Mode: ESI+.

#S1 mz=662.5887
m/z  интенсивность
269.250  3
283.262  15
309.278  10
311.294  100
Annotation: Tentative formulas, best first: C45H76NO2+, score 0.41; C38H80NO7+, score 0.09. Retention time: 15.6 min.

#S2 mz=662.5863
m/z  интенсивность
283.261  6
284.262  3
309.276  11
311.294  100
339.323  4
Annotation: Tentative formulas, best first: C45H76NO2+, score 0.64. Top candidate: [M+NH4]+ of C45H72O2. Retention time: 15.6 min.

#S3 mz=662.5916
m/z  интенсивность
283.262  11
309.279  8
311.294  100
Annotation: Tentative formulas, best first: C38H80NO7+, score 0.37; C45H76NO2+, score 0.16. Retention time: 15.6 min.

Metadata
Study organism: Homo sapiens
MS platform: maXis
Material: child mattress dust
Health: no asthma
Title: Mattress Dust
Tags: asthma
